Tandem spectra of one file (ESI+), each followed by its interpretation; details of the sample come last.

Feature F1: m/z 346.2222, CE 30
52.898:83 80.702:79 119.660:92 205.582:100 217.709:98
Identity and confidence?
Ion formula probably C17H32NO6+. A better scan would help confirm this. Some main peaks are unassigned, so the spectrum may be mixed. Retention 8.0 min.

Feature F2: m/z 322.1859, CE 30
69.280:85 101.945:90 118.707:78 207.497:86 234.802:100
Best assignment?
Ion formula probably C14H28NO7+. A better scan would help confirm this. Some main peaks are unassigned, so the spectrum may be mixed. Retention 8.0 min.

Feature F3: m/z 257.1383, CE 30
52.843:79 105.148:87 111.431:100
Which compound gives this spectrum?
Ion formula probably C13H21O5+. Another ion of the same compound would help confirm this. Retention 8.0 min.

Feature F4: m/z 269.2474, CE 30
109.101:100[C8H13+] 114.993:66 123.080:67[C8H11O+] 231.997:68
What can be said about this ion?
Ion formula probably C17H33O2+. Confidence 0.64. The spectrum may be mixed. Retention 8.0 min.

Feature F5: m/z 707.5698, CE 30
121.934:5 149.898:6 171.021:5[C7H8O3P+] 184.073:100[C5H15NO4P+] 185.077:10 230.862:6 283.941:6 300.969:6 570.621:6
What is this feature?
A weak lead: SM 33:0;O3, C38H79N2O7P, [M+H]+. Confidence 0.57. Retention 8.0 min.

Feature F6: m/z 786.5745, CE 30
152.179:14 184.073:100[C5H15NO4P+] 301.170:11 446.234:15 704.137:13
Best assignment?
Ion formula probably C42H81N3O8P+. Another ion of the same compound would help confirm this. Confidence 0.64. Retention 8.0 min.

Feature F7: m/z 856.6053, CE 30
137.820:3 146.981:3 184.053:4 184.073:100[C5H15NO4P+] 224.103:3 227.896:3 553.477:4
What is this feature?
A weak lead: PS 41:3, C47H86NO10P, [M+H]+. Confidence 0.52. Retention 8.0 min.

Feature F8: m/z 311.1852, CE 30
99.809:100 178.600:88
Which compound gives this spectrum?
Ion formula probably C17H27O5+. Another ion of the same compound would help confirm this. Some main peaks are unassigned, so the spectrum may be mixed. The spectrum may be mixed. Retention 8.0 min.

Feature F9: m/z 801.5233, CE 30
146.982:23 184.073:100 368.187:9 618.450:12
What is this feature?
The ion is C44H76NNaO8P+. Likely class: Glycerophospholipids. The selected precursor is its M+1 isotope peak. Confidence 0.96. Retention 8.0 min.

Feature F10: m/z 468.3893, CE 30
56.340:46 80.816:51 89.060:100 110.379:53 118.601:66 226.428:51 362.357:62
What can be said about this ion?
Ion formula probably C24H54NO7+. A better scan would help confirm this. Some main peaks are unassigned, so the spectrum may be mixed. The spectrum may be mixed. Retention 8.0 min.

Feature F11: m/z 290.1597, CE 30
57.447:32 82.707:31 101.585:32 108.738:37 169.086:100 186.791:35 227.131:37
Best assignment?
The ion is C13H24NO6+. Some main peaks are unassigned, so the spectrum may be mixed. Retention 8.0 min.

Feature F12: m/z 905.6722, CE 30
184.074:100[C5H15NO4P+] 198.027:38[C7H6N2O5+•] 273.780:32 374.704:41 868.216:40
Annotation?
Ion formula probably C52H94N2O8P+. Retention 8.0 min.

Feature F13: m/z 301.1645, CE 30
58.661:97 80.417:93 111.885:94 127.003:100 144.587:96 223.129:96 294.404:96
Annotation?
The ion is C15H25O6+. Another ion of the same compound would help confirm this. Some main peaks are unassigned, so the spectrum may be mixed. Retention 8.0 min.

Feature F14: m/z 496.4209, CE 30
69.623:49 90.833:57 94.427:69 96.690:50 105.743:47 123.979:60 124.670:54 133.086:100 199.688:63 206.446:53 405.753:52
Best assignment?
Ion formula probably C26H58NO7+. A better scan would help confirm this. Some main peaks are unassigned, so the spectrum may be mixed. Retention 8.0 min.

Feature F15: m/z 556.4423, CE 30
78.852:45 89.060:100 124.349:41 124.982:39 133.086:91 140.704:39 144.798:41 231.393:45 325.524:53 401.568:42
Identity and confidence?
Ion formula probably C28H62NO9+. Some main peaks are unassigned, so the spectrum may be mixed. Retention 8.0 min.

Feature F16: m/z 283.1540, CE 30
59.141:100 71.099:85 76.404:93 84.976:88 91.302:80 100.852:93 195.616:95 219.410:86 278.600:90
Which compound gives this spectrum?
The ion is C15H23O5+. A better scan would help confirm this. Some main peaks are unassigned, so the spectrum may be mixed. Retention 8.0 min.

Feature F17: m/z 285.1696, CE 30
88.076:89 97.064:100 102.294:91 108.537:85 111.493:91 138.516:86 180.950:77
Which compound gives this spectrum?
Ion formula probably C15H25O5+. Another ion of the same compound would help confirm this. Some main peaks are unassigned, so the spectrum may be mixed. Retention 8.0 min.

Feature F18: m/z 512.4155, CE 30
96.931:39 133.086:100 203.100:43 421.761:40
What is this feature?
Ion C26H58NO8+, likely [M+NH4]+ of C26H54O8; structure open. Some main peaks are unassigned, so the spectrum may be mixed. Retention 8.0 min.

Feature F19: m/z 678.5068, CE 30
115.193:24 119.086:29[C9H11+] 184.074:100[C5H15NO4P+]
What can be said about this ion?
A weak lead: PC 28:0, C36H72NO8P, [M+H]+. Confidence 0.65. Retention 8.0 min.

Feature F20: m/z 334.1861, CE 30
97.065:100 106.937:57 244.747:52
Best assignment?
The ion is C15H28NO7+. A better scan would help confirm this. Some main peaks are unassigned, so the spectrum may be mixed. Retention 8.0 min.

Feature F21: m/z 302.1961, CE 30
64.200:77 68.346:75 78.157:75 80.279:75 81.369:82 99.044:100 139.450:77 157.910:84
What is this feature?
The ion is C15H28NO5+. A better scan would help confirm this. Some main peaks are unassigned, so the spectrum may be mixed. Retention 8.0 min.

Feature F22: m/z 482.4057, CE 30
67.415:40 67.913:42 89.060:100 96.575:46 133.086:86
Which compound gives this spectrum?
Ion C25H56NO7+, likely [M+NH4]+ of C25H52O7; structure open. Likely class: Organooxygen compounds. A better scan would help confirm this. Confidence 0.84. Retention 8.0 min.
Structure candidates for C25H52O7 [M+NH4]+, most likely first: 0.22 CCCCCCCCCCCCCOCCOCCOCCOCCOCCOCCO; 0.06 CCCCCCCCCCCC(C)OCCOCCOCCOCCOCCOCCO (in silico); 0.72 other

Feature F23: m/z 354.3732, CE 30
50.206:4 89.775:4 100.112:100[C6H14N+] 102.253:4 130.479:3 165.058:4 220.652:4 260.280:4
Best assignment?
Ion formula probably C23H48NO+. A better scan would help confirm this. Confidence 0.88. Retention 8.0 min.

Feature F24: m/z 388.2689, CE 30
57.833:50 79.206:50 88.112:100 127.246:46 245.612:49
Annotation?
Ion formula probably C20H38NO6+. A better scan would help confirm this. Some main peaks are unassigned, so the spectrum may be mixed. Retention 8.0 min.

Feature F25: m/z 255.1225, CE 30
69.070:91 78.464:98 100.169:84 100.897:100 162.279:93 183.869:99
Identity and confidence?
Ion formula probably C13H19O5+. A better scan would help confirm this. Some main peaks are unassigned, so the spectrum may be mixed. The spectrum may be mixed. Retention 8.0 min.

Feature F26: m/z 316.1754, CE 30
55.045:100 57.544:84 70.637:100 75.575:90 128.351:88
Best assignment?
Ion formula probably C15H26NO6+. A better scan would help confirm this. Some main peaks are unassigned, so the spectrum may be mixed. The spectrum may be mixed. Retention 8.0 min.

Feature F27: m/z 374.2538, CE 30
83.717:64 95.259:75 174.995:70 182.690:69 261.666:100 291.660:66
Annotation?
Ion formula probably C19H36NO6+. A better scan would help confirm this. Some main peaks are unassigned, so the spectrum may be mixed. Retention 8.0 min.

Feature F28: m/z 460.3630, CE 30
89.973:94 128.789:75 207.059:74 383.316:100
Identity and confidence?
Ion formula probably C25H50NO6+. The spectrum may be mixed. Retention 8.0 min.

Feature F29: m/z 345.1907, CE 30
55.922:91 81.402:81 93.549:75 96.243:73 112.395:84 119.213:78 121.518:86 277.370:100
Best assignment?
Ion formula probably C17H29O7+. Another ion of the same compound would help confirm this. Some main peaks are unassigned, so the spectrum may be mixed. Retention 8.0 min.

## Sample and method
Organism or sample type: Caenorhabditis elegans
MS platform: Thermo Orbitrap ID-X Tribrid
Run details: method: positive mode lipidomics, C18; material: whole worms (day 1 adults); time: day 1 adult; medium: NGM plates with OP50, 51 mM NaCl; genotype: osm-8(dr170) ptr-23(dr180) double mutant; sample source: C.Elegans tissue
Data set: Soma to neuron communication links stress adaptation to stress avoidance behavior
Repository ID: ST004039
